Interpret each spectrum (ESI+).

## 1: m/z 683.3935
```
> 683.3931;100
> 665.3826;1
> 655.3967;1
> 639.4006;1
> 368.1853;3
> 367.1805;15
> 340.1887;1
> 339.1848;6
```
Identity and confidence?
No annotation. Eluted at 6.5 min.

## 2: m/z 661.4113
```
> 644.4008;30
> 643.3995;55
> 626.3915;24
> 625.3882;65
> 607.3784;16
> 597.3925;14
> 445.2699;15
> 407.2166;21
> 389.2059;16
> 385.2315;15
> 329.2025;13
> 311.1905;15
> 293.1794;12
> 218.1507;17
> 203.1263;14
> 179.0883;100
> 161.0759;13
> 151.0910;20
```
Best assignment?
Precursor loses H2O to 643.3995, 2 H2O to 625.3882, 3 H2O to 607.3784, CH2O2 + H2O to 597.3925. Eluted at 6.5 min.

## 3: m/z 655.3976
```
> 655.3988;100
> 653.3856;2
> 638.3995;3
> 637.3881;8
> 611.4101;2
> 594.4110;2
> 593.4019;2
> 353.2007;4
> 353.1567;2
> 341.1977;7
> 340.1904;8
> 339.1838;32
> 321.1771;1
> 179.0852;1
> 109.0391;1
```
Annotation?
Tentative composition C40H56NaO6+. This scan alone may not settle the call. Eluted at 6.5 min.

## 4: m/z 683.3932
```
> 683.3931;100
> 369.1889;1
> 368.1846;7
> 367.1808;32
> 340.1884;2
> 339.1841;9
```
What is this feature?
Not annotated. Eluted at 6.5 min.

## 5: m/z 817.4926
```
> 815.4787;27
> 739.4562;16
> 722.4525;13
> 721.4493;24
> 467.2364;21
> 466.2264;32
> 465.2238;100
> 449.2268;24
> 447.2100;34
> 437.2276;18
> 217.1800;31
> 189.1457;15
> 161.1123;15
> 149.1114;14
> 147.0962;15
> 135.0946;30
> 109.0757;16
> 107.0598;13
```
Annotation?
By mass alone: 109.0757 C6H9N2+, 107.0598 C6H7N2+. Eluted at 6.6 min.

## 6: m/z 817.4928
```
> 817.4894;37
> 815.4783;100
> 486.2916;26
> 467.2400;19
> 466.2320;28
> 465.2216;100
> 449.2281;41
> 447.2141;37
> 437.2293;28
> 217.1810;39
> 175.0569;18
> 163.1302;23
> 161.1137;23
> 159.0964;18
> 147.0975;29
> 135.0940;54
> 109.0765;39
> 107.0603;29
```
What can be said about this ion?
By mass alone: 109.0765 C6H9N2+, 107.0603 C6H7N2+. Eluted at 6.7 min.

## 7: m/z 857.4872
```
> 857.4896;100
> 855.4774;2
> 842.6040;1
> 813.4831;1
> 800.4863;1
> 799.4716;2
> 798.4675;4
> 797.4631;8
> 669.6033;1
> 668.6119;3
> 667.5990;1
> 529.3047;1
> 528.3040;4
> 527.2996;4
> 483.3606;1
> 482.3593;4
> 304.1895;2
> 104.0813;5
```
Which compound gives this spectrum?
Precursor loses C2H4O2 to 797.4631. By mass alone: 104.0813 C3H10N3O+. Eluted at 6.7 min.

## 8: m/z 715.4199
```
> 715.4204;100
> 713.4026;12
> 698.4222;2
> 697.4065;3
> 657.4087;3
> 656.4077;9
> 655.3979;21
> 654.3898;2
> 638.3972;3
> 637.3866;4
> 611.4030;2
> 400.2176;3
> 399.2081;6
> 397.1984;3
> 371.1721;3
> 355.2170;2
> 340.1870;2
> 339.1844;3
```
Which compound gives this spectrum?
Tentative composition C42H60NaO8+. Another ion of the same compound would help confirm this. Eluted at 6.7 min.
Assigned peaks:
- m/z 397.1984 C22H30NaO5+
- m/z 638.3972 C42H54O5+•
- m/z 655.3979 C40H56NaO6+
- m/z 656.4077 C42H56O6+•
- m/z 697.4065 C42H58NaO7+
- m/z 715.4204 C42H60NaO8+ (precursor)

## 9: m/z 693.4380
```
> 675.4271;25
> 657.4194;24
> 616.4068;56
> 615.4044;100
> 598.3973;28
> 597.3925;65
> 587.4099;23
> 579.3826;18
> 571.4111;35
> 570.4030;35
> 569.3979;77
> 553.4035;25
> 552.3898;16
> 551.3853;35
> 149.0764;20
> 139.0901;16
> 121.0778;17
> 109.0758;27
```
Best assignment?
Tentative composition C42H61O8+. Eluted at 6.7 min.

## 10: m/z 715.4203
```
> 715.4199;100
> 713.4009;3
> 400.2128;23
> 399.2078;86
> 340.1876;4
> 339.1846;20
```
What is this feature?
Tentative composition C42H60NaO8+. Another ion of the same compound would help confirm this. Eluted at 6.7 min.

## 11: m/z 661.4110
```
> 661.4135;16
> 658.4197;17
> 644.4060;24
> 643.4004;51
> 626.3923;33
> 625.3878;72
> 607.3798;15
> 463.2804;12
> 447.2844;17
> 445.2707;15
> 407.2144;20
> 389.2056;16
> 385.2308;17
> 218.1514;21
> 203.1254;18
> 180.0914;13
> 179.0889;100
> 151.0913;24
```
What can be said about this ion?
Precursor loses H2O to 643.4004, 2 H2O to 625.3878, 3 H2O to 607.3798. Eluted at 6.8 min.

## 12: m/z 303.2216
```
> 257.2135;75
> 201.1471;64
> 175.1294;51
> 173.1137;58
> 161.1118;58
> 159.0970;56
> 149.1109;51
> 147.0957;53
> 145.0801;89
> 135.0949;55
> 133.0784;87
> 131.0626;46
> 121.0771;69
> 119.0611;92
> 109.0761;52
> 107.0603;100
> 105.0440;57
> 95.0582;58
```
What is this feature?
Not annotated. Eluted at 6.8 min.

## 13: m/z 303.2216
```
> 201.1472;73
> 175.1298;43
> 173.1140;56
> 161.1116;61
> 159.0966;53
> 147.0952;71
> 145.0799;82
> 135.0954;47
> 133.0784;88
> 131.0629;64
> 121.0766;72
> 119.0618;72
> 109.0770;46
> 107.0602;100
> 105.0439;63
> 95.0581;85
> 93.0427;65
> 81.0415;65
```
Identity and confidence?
Not annotated. Eluted at 6.8 min.

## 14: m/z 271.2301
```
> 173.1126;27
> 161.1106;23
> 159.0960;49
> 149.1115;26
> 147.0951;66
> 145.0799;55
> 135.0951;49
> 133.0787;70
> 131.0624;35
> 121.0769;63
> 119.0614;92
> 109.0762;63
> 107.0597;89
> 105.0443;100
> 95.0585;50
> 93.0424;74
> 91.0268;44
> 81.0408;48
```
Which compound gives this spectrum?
Not annotated. Eluted at 6.9 min.

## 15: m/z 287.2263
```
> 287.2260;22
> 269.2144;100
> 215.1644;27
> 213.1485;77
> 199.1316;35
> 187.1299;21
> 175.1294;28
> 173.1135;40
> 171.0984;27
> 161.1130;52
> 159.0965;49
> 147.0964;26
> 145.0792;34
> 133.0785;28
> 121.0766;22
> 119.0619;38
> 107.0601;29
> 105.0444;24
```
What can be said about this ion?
Precursor loses H2O to 269.2144. Eluted at 7.1 min.

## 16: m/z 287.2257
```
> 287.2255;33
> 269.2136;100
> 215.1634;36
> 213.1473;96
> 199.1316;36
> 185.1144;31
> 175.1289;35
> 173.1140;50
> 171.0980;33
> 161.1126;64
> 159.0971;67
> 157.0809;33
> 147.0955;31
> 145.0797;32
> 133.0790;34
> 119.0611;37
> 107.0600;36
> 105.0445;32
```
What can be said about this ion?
Precursor loses H2O to 269.2136. Eluted at 7.1 min.

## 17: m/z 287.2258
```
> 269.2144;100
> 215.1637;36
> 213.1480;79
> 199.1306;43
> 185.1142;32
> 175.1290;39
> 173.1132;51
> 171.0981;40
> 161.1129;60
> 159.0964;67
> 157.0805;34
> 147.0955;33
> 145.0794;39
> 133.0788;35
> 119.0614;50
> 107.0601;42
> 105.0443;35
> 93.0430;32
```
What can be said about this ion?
Precursor loses H2O to 269.2144. Eluted at 7.1 min.

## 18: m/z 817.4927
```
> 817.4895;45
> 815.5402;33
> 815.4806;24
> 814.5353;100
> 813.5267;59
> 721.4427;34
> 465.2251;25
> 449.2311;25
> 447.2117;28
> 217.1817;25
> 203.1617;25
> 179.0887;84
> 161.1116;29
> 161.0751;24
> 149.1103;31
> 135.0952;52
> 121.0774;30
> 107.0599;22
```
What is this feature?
By mass alone: 107.0599 C6H7N2+. Eluted at 7.2 min.

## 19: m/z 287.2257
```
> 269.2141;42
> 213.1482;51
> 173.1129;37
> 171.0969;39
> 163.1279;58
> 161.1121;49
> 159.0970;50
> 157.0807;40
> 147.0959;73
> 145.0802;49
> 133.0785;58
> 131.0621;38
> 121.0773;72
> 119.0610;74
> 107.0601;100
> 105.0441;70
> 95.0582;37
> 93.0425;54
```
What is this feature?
Precursor loses H2O to 269.2141. Eluted at 7.3 min.

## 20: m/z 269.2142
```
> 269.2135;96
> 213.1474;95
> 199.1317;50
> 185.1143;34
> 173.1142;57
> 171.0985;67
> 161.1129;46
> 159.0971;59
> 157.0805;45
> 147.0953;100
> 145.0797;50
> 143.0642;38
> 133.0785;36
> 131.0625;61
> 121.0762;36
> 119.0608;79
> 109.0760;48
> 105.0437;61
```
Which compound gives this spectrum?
No confident match or formula. Eluted at 7.3 min.

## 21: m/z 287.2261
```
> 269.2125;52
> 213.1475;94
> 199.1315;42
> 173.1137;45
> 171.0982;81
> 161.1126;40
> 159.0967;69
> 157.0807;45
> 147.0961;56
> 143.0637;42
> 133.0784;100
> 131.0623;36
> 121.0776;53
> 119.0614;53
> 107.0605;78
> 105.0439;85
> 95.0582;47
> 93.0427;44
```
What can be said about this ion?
Not annotated. Eluted at 7.3 min.

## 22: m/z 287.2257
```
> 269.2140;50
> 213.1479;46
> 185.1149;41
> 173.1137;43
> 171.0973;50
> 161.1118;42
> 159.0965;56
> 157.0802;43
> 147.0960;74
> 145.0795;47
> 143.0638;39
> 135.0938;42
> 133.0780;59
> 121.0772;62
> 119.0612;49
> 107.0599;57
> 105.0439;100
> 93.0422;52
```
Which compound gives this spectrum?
Precursor loses H2O to 269.2140. Eluted at 7.3 min.

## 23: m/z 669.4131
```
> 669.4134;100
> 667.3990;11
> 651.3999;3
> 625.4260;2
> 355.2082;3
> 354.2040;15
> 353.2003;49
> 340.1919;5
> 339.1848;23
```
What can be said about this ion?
Not annotated. Eluted at 7.4 min.

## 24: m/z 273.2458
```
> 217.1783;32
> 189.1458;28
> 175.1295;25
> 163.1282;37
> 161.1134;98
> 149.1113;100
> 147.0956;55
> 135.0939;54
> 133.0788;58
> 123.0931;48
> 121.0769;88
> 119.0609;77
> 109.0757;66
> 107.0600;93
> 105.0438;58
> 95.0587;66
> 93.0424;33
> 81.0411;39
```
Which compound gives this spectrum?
No confident match or formula. Eluted at 7.4 min.

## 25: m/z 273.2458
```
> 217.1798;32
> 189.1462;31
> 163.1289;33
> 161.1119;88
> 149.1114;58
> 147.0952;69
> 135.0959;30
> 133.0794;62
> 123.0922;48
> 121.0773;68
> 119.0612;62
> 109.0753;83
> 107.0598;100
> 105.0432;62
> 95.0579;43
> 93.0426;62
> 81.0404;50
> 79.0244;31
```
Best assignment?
No confident match or formula. Eluted at 7.4 min.

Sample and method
Organism or sample type: Sarcophyton glaucum
Acquired on: maXis
Latitude and longitude as deposited: 7.18 N, 134.36 E
Material: soft coral tissue, dried
Genotype: clade F
Method: C18 reverse phase, ESI positive, maXis
Extract: dichloromethane-methanol (1:1)
Project: Sarcophyton coral samples from Palau
Repository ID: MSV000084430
